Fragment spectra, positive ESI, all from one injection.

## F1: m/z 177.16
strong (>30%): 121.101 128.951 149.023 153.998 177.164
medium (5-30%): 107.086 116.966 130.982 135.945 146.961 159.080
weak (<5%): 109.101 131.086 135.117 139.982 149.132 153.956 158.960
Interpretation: No confident formula. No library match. Retention time: 121 s.

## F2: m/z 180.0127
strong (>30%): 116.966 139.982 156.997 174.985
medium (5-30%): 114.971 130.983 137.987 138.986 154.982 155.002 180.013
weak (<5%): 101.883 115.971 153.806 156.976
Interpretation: Likely inorganic or metal-containing ion. Confidence 0.80. Retention time: 128 s.

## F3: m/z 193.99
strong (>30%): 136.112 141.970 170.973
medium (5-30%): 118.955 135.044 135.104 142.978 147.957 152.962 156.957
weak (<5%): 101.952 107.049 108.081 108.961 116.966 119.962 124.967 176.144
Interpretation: Likely inorganic or metal-containing ion. Confidence 0.80. Retention time: 141 s.

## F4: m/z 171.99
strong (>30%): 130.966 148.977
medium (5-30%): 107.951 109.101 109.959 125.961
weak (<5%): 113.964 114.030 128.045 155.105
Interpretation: Likely inorganic or metal-containing ion. Confidence 0.80. Retention time: 140 s.

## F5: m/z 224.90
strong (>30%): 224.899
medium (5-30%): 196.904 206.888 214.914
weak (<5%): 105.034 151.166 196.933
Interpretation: Likely inorganic or metal-containing ion. Confidence 0.80. Retention time: 97 s.

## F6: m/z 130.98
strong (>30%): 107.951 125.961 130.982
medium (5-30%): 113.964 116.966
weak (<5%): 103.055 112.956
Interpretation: Likely inorganic or metal-containing ion. Confidence 0.80. Retention time: 103 s.

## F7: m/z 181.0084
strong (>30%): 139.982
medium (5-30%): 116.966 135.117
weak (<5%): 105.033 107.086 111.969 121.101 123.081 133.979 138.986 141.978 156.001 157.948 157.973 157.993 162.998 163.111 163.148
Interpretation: Likely inorganic or metal-containing ion. Confidence 0.80. Retention time: 115 s.

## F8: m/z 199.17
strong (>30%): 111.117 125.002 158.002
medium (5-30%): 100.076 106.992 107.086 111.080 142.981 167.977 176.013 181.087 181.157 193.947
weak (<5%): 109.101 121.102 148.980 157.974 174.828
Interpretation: Low-mass fragments fit 111.117 C8H15+. No confident formula. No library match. Retention time: 155 s.

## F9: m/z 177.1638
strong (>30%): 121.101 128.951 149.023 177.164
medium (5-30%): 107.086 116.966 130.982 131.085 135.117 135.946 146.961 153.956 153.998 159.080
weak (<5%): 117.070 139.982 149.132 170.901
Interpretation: Low-mass fragments fit 135.117 C10H15+, 121.101 C9H13+, 107.086 C8H11+. No confident formula. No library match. Retention time: 130 s.

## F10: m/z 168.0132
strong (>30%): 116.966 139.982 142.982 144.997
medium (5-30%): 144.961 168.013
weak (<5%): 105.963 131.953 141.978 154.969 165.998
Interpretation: Likely inorganic or metal-containing ion. Confidence 0.80. Retention time: 151 s.

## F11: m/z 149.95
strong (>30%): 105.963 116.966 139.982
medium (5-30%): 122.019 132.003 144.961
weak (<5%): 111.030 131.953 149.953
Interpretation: Likely inorganic or metal-containing ion. Confidence 0.80. Retention time: 136 s.

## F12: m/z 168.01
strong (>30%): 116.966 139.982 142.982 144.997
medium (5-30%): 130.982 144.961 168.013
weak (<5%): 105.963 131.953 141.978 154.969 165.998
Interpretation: Likely inorganic or metal-containing ion. Confidence 0.80. Retention time: 163 s.

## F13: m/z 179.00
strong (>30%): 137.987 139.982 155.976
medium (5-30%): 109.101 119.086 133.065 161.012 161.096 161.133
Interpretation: No confident formula. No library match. Retention time: 158 s.

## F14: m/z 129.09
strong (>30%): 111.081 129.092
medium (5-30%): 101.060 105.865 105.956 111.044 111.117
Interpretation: No confident formula. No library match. Retention time: 150 s.

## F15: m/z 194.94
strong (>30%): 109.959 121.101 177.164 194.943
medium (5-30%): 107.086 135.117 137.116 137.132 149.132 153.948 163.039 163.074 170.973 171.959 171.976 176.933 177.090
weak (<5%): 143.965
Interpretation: No confident formula. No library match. Retention time: 142 s.

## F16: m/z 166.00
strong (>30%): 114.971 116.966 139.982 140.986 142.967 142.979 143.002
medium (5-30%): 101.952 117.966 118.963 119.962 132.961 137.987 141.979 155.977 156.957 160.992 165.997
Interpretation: Likely inorganic or metal-containing ion. Confidence 0.80. Retention time: 103 s.

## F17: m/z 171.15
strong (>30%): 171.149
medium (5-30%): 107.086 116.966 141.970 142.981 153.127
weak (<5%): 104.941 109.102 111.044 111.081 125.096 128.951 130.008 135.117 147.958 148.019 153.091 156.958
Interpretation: Low-mass fragments fit 109.102 C8H13+. No confident formula. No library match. Retention time: 156 s.

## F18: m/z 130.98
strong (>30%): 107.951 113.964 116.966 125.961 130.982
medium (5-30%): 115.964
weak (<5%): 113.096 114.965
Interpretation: Likely inorganic or metal-containing ion. Confidence 0.80. Retention time: 164 s.

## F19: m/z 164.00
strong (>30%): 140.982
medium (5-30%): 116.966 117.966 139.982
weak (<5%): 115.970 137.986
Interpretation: Likely inorganic or metal-containing ion. Confidence 0.80. Retention time: 153 s.

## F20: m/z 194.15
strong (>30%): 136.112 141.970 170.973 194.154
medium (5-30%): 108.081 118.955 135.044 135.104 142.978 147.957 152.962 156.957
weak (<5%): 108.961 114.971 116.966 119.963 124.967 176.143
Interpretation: No confident formula. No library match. Retention time: 139 s.

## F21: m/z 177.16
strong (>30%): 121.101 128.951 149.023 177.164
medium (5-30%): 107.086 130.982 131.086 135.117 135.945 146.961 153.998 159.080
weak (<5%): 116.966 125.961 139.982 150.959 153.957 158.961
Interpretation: No confident formula. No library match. Retention time: 148 s.

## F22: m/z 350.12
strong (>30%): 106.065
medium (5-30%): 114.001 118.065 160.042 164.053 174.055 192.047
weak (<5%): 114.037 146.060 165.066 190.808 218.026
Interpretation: Low-mass fragments fit 118.065 C8H8N+, 106.065 C7H8N+. No confident formula. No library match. Retention time: 105 s.

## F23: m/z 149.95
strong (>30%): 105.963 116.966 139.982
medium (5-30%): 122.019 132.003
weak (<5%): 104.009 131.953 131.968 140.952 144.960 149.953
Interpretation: Likely inorganic or metal-containing ion. Confidence 0.80. Retention time: 105 s.

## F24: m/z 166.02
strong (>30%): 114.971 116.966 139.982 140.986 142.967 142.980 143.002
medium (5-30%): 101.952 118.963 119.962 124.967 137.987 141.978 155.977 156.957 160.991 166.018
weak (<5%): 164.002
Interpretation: Likely inorganic or metal-containing ion. Confidence 0.80. Retention time: 102 s.

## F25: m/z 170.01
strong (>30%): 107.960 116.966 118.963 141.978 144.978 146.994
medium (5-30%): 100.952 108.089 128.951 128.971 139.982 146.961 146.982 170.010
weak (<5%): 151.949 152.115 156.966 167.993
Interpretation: Likely inorganic or metal-containing ion. Confidence 0.80. Retention time: 105 s.

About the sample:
Mass spectrometer: qExactive
Study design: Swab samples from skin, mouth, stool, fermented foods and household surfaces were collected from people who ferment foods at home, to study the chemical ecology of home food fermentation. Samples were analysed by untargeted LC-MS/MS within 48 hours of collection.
Sample: method: C18 reversed phase, positive mode, QExactive, data-dependent MS/MS; run type: blank
Title: Fermentation Festival Samples GNPS
Accession: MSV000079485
